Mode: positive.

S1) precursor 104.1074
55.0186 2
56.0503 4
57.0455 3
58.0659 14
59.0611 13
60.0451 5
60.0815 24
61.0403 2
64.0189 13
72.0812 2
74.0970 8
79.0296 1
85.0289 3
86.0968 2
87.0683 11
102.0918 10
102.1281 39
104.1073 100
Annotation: Ion formula probably C5H14NO+. Eluted at 5.0 min.

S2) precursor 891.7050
67.0549 81 C5H7+
69.0705 45 C5H9+
71.0862 28 C5H11+
79.0548 50 C6H7+
81.0705 100 C6H9+
83.0861 29 C6H11+
91.0545 28 C7H7+
93.0703 53 C7H9+
95.0859 83 C7H11+
107.0858 26 C8H11+
109.1015 31 C8H13+
121.1015 27 C9H13+
184.0731 21 C9H12O4+•
261.2214 21 C18H29O+
277.2151 21 C16H30NaO2+
577.5197 24
617.5124 42 C37H70NaO5+
891.7025 90 precursor
Annotation: Ion formula probably C55H96NaO7+. Eluted at 5.0 min.

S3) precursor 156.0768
56.0502 42 C3H6N+
69.0454 94 C3H5N2+ (C3H5NO2 lost)
70.0658 76 C4H8N+ (C2H2N2O2 lost)
72.0814 69 C4H10N+ (C2N2O2 lost)
85.0765 45 C4H9N2+ (C2HNO2 lost)
87.0558 38 C3H7N2O+ (C3H3NO lost)
95.0608 46 C5H7N2+ (CH3NO2 lost)
97.0764 64 C5H9N2+ (CHNO2 lost)
98.0478 69
98.0717 39 C4H8N3+ (C2H2O2 lost)
110.0716 93 C5H8N3+ (CH2O2 lost)
111.0919 70
112.0873 100 C5H10N3+ (CO2 lost)
114.0666 41 C4H8N3O+ (C2H2O lost)
114.1028 98
138.1024 38
139.0742 54 C6H9N3O+•
154.0975 42
Annotation: Tentatively histidine, NC(Cc1c[nH]cn1)C(=O)O (C6H9N3O2, [M+H]+). Eluted at 5.0 min.
Structure candidates for C6H9N3O2 [M+H]+, most likely first: histidine, NC(Cc1c[nH]cn1)C(=O)O (60%) | none of these (40%)

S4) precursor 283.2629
55.0551 57 C4H7+
57.0706 82 C4H9+
67.0549 51 C5H7+
69.0705 100 C5H9+
71.0862 46 C5H11+
81.0705 81 C6H9+
83.0859 63 C6H11+
93.0703 34 C7H9+
95.0859 70 C7H11+
97.1015 39 C7H13+
107.0857 30 C8H11+
115.9641 38
134.0964 38
135.1167 35 C10H15+
200.0935 37
210.8840 32
233.8996 40
261.8945 40
Annotation: C18H35O2+; most likely C18H34O2 as [M+H]+. No structure assigned. Likely class: Fatty Acyls. Eluted at 5.1 min.

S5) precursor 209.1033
56.0502 70 C3H6N+
70.0657 57 C4H8N+
73.0654 42 C4H9O+
83.0609 74 C4H7N2+
95.0608 44 C5H7N2+
97.0764 66 C5H9N2+
98.0717 47 C4H8N3+
110.0716 65 C5H8N3+ (C4H5NO2 lost)
111.0920 54 C6H11N2+ (C3H2N2O2 lost)
112.0874 45 C5H10N3+ (C4H3NO2 lost)
122.0715 67 C6H8N3+ (C3H5NO2 lost)
124.0871 79 C6H10N3+ (C3H3NO2 lost)
137.0820 44 C6H9N4+ (C3H4O2 lost)
138.1025 48 C7H12N3+ (C2HNO2 lost)
150.1022 43 C8H12N3+ (CHNO2 lost)
163.0979 100 C8H11N4+ (CH2O2 lost)
165.1134 81 C8H13N4+ (CO2 lost)
166.1089 54
Annotation: Composition C9H13N4O2+; not identified further. A better scan would help confirm this. Eluted at 5.1 min.
Structure candidates for C9H14N4O3 [M+H-H2O]+, most likely first: Carnosine, NCCC(=O)NC(Cc1cnc[nH]1)C(=O)O (20%) | none of these (80%)

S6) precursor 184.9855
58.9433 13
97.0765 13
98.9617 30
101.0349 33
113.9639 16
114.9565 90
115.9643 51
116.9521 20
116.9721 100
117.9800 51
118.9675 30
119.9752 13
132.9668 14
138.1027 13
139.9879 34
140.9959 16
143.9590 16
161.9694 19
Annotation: Likely inorganic or metal-containing ion. Eluted at 5.1 min.

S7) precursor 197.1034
70.0658 17 C4H8N+
74.0970 15
81.0704 11 C6H9+
85.0765 16 C4H9N2+
91.0547 100
95.0608 12 C5H7N2+
97.0764 13 C5H9N2+
110.0717 30 C5H8N3+ (C3H5NO2 lost)
111.0919 15 C6H11N2+ (C2H2N2O2 lost)
112.0873 21 C5H10N3+ (C3H3NO2 lost)
113.0825 28 C4H9N4+ (C4H4O2 lost)
137.0819 22 C6H9N4+ (C2H4O2 lost)
138.1026 14 C7H12N3+ (CHNO2 lost)
151.0975 16 C7H11N4+ (CH2O2 lost)
153.1132 13 C7H13N4+ (CO2 lost)
155.0928 17 C6H11N4O+ (C2H2O lost)
179.0927 20 C8H11N4O+ (H2O lost)
197.1035 12 precursor
Annotation: C8H13N4O2+; most likely C8H12N4O2 as [M+H]+. No structure assigned. A better scan would help confirm this. Eluted at 5.1 min.

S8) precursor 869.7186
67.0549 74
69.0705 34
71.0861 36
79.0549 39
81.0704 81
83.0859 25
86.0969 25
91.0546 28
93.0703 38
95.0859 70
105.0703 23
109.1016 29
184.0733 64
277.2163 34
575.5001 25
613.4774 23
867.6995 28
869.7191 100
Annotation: By mass alone: 109.1016 C8H13+, 105.0703 C8H9+, 95.0859 C7H11+, 93.0703 C7H9+, 91.0546 C7H7+, 86.0969 C5H12N+, 83.0859 C6H11+, 81.0704 C6H9+, 79.0549 C6H7+, 71.0861 C5H11+, 69.0705 C5H9+, 67.0549 C5H7+. Formula: undetermined. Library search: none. Eluted at 5.1 min.

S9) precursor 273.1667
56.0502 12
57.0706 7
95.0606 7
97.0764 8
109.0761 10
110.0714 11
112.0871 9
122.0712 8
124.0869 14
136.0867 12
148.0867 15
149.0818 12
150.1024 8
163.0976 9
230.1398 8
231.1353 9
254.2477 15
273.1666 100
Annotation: By mass alone: 150.1024 C8H12N3+, 148.0867 C8H10N3+, 136.0867 C7H10N3+, 124.0869 C6H10N3+, 122.0712 C6H8N3+, 112.0871 C5H10N3+, 110.0714 C5H8N3+, 109.0761 C6H9N2+, 57.0706 C4H9+, 56.0502 C3H6N+. Formula: undetermined. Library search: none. Eluted at 5.1 min.

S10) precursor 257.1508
56.0502 72 C3H6N+
57.0707 87 C4H9+
69.0704 58 C5H9+
81.0453 73 C4H5N2+
110.0716 61 C5H8N3+
122.0715 79 C6H8N3+
134.0715 81 C7H8N3+
136.0870 81 C7H10N3+
148.0870 62 C8H10N3+
149.0825 58 C7H9N4+
161.0820 60 C8H9N4+ (C5H8N2 lost)
173.0820 73 C9H9N4+ (C4H8N2 lost)
175.0979 100 C9H11N4+ (C4H6N2 lost)
214.1090 69 C11H12N5+ (C2H5N lost)
216.1262 59
239.1578 64
255.1373 62
257.1532 59 precursor
Annotation: Ion formula probably C13H17N6+. Another ion of the same compound would help confirm this. Eluted at 5.1 min.

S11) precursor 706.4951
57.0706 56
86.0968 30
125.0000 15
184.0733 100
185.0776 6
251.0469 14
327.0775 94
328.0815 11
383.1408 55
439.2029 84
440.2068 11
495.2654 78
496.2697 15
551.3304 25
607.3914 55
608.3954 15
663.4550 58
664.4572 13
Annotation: By mass alone: 86.0968 C5H12N+, 57.0706 C4H9+. Formula: undetermined. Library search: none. Eluted at 5.2 min.

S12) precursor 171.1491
55.0550 18 C4H7+
56.0502 13 C3H6N+
59.0611 31 C2H7N2+
70.0658 11 C4H8N+
72.0450 85 C3H6NO+ (C6H13N lost)
72.0813 11 C4H10N+ (C5H9NO lost)
83.0608 19 C4H7N2+ (C5H12O lost)
83.0861 24 C6H11+ (C3H8N2O lost)
84.0449 13 C4H6NO+ (C5H13N lost)
89.0714 86 C3H9N2O+ (C6H10 lost)
92.0499 30 C6H6N+ (C3H13NO lost)
93.0577 41 C6H7N+•
98.0717 26
111.0919 17 C6H11N2+ (C3H8O lost)
113.1077 10 C6H13N2+ (C3H6O lost)
124.0870 46
125.0709 10
171.1490 100 precursor
Annotation: C9H19N2O+; most likely C9H18N2O as [M+H]+. No structure assigned. Eluted at 5.2 min.

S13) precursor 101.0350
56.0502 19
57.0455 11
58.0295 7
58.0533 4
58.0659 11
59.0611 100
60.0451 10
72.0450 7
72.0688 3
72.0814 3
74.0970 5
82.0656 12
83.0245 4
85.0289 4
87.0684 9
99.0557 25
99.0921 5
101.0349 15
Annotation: C3H5N2O2+; most likely C3H4N2O2 as [M+H]+. No structure assigned. Much of the strong signal is not assigned to this ion. Eluted at 5.2 min.

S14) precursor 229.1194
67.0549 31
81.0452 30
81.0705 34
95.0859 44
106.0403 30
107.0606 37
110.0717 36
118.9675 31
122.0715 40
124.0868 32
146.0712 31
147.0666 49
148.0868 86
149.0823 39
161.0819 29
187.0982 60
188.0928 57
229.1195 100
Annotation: Ion formula probably C13H18NaO2+. Another ion of the same compound would help confirm this. Eluted at 5.2 min.

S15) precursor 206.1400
56.0503 59 C3H6N+
73.0654 56
81.0453 44 C4H5N2+
83.0609 60 C4H7N2+
95.0608 56 C5H7N2+
97.0765 45 C5H9N2+
109.0763 42 C6H9N2+ (C4H7N3 lost)
110.0716 47 C5H8N3+ (C5H8N2 lost)
112.0873 44 C5H10N3+ (C5H6N2 lost)
122.0715 75 C6H8N3+ (C4H8N2 lost)
124.0871 78 C6H10N3+ (C4H6N2 lost)
136.0869 44 C7H10N3+ (C3H6N2 lost)
137.0821 63 C6H9N4+ (C4H7N lost)
148.0869 66 C8H10N3+ (C2H6N2 lost)
163.0976 74 C8H11N4+ (C2H5N lost)
164.0933 72 C7H10N5+ (C3H6 lost)
165.1134 95 C8H13N4+ (C2H3N lost)
206.1400 100 precursor
Annotation: Ion formula probably C10H16N5+. A better scan would help confirm this. Eluted at 5.2 min.

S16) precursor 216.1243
56.0502 22 C3H6N+
81.0453 39 C4H5N2+
95.0607 28 C5H7N2+
107.0606 27 C6H7N2+
108.0560 23 C5H6N3+
110.0715 22 C5H8N3+
122.0715 34 C6H8N3+ (C5H6N2 lost)
134.0713 71 C7H8N3+ (C4H6N2 lost)
135.0666 38 C6H7N4+ (C5H7N lost)
136.0869 23 C7H10N3+ (C4H4N2 lost)
148.0868 27 C8H10N3+ (C3H4N2 lost)
149.0821 32 C7H9N4+ (C4H5N lost)
173.0821 32 C9H9N4+ (C2H5N lost)
174.0768 25
175.0978 69 C9H11N4+ (C2H3N lost)
176.0929 35 C8H10N5+ (C3H4 lost)
176.1057 19 C9H12N4+•
216.1247 100 precursor
Annotation: Composition C11H14N5+; not identified further. A better scan would help confirm this. Eluted at 5.2 min.

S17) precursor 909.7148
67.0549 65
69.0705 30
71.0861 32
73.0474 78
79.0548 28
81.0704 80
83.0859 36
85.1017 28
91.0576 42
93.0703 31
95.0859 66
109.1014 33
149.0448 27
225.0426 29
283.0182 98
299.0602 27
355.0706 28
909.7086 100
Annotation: By mass alone: 109.1014 C8H13+, 95.0859 C7H11+, 93.0703 C7H9+, 85.1017 C6H13+, 83.0859 C6H11+, 81.0704 C6H9+, 79.0548 C6H7+, 71.0861 C5H11+, 69.0705 C5H9+, 67.0549 C5H7+. Formula: undetermined. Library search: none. Eluted at 5.2 min.

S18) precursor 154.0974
56.0503 13 C3H6N+ (C4H6N2O lost)
68.0501 18 C4H6N+ (C3H6N2O lost)
69.0454 17 C3H5N2+ (C4H7NO lost)
70.0658 31 C4H8N+ (C3H4N2O lost)
71.0610 15 C3H7N2+ (C4H5NO lost)
72.0814 12 C4H10N+ (C3H2N2O lost)
83.0609 15 C4H7N2+ (C3H5NO lost)
85.0765 24 C4H9N2+ (C3H3NO lost)
95.0608 38 C5H7N2+ (C2H5NO lost)
97.0764 15 C5H9N2+ (C2H3NO lost)
109.0763 16 C6H9N2+ (CH3NO lost)
110.0716 53 C5H8N3+ (C2H4O lost)
111.0802 18
111.0918 35 C6H11N2+ (HNCO lost)
112.0873 100 C5H10N3+ (C2H2O lost)
114.1028 14
136.0870 38 C7H10N3+ (H2O lost)
154.0973 19 precursor
Annotation: Tentatively N-Acetylhistamine, CC(=O)NCCc1c[nH]cn1 (C7H11N3O, [M+H]+). Eluted at 5.3 min.
Structure candidates for C7H11N3O [M+H]+, most likely first: N-Acetylhistamine, CC(=O)NCCc1c[nH]cn1 (59%) | none of these (41%)

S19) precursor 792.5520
57.0706 41 C4H9+
67.0549 51 C5H7+
69.0705 17 C5H9+
71.0861 25 C5H11+
79.0548 35 C6H7+
81.0704 41 C6H9+
86.0969 20 C5H12N+
91.0546 53 C7H7+
93.0703 28 C7H9+
95.0859 36 C7H11+
105.0702 24 C8H9+
109.1014 17 C8H13+
117.0700 15 C9H9+
124.9998 14 C2H6O4P+
131.0858 15 C10H11+
184.0734 61 C5H15NO4P+
651.5339 100
652.5367 44
Annotation: Ion formula probably C45H79NO8P+. Likely class: Glycerophospholipids. Eluted at 5.3 min.

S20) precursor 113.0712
54.0346 15 C3H4N+ (C2H5NO lost)
56.0503 4
58.0659 3
59.0611 2
60.0451 5 C2H6NO+ (C3H3N lost)
68.0501 5 C4H6N+ (CH3NO lost)
69.0342 4 C4H5O+ (CH4N2 lost)
70.0657 26 C4H8N+ (HNCO lost)
71.0610 13 C3H7N2+ (C2H2O lost)
72.0814 3
83.0609 100 C4H7N2+ (CH2O lost)
84.0641 5
85.0764 6 C4H9N2+ (CO lost)
95.0608 10 C5H7N2+ (H2O lost)
96.0811 5
97.0764 4
111.0919 27
113.0712 10 precursor
Annotation: C5H9N2O+; most likely C5H8N2O as [M+H]+. No structure assigned. Eluted at 5.3 min.
Structure candidates for C5H8N2O [M+H]+, most likely first: 2H-pyrimidin-1-ylmethanol, OCN1C=CC=NC1 (5%) | 3-(2-oxoethylamino)propanenitrile, N#CCCNCC=O (5%) | none of these (90%)

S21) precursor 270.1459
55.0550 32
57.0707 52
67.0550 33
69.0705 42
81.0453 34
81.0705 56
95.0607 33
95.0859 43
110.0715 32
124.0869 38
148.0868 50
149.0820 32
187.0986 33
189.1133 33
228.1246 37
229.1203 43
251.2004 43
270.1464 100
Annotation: By mass alone: 148.0868 C8H10N3+, 124.0869 C6H10N3+, 110.0715 C5H8N3+, 95.0859 C7H11+, 95.0607 C5H7N2+, 81.0705 C6H9+, 81.0453 C4H5N2+, 69.0705 C5H9+, 67.0550 C5H7+, 57.0707 C4H9+, 55.0550 C4H7+. Tentative formulas, best first: C13H16N7+, score 0.23. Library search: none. Eluted at 5.3 min.

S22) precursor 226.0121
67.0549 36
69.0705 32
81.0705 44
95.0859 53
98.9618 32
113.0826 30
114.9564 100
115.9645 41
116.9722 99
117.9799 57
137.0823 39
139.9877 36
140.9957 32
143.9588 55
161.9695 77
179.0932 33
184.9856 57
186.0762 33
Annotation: Likely inorganic or metal-containing ion. A better scan would help confirm this. Eluted at 5.3 min.

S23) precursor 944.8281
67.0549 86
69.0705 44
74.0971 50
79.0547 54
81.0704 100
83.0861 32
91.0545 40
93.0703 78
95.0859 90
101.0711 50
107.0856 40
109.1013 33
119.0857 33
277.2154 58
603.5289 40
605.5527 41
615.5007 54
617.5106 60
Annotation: By mass alone: 119.0857 C9H11+, 109.1013 C8H13+, 107.0856 C8H11+, 101.0711 C4H9N2O+, 95.0859 C7H11+, 93.0703 C7H9+, 91.0545 C7H7+, 83.0861 C6H11+, 81.0704 C6H9+, 79.0547 C6H7+, 74.0971 C4H12N+, 69.0705 C5H9+, 67.0549 C5H7+. Formula: undetermined. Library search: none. Eluted at 5.3 min.

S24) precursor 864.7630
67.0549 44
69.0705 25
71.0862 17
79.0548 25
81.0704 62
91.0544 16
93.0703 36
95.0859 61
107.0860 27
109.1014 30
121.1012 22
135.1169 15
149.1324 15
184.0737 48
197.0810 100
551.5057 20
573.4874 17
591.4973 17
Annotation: By mass alone: 149.1324 C11H17+, 135.1169 C10H15+, 121.1012 C9H13+, 109.1014 C8H13+, 107.0860 C8H11+, 95.0859 C7H11+, 93.0703 C7H9+, 91.0544 C7H7+, 81.0704 C6H9+, 79.0548 C6H7+, 71.0862 C5H11+, 69.0705 C5H9+, 67.0549 C5H7+. Formula: undetermined. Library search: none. Eluted at 5.3 min.

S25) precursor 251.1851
55.0550 18 C4H7+
57.0707 25 C4H9+
59.0499 100 C3H7O+
67.0550 36 C5H7+
69.0705 24 C5H9+
79.0547 17 C6H7+
81.0453 20
81.0705 34 C6H9+
91.0548 17 C7H7+
93.0702 24 C7H9+
95.0858 33 C7H11+
97.0763 18
105.0700 16 C8H9+
110.0715 33
112.0872 16
124.0869 16
136.0872 20
249.2209 17
Annotation: Composition C12H27O5+; not identified further. A better scan would help confirm this. Eluted at 5.3 min.

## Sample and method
Mass spectrometer: Q Exactive
Study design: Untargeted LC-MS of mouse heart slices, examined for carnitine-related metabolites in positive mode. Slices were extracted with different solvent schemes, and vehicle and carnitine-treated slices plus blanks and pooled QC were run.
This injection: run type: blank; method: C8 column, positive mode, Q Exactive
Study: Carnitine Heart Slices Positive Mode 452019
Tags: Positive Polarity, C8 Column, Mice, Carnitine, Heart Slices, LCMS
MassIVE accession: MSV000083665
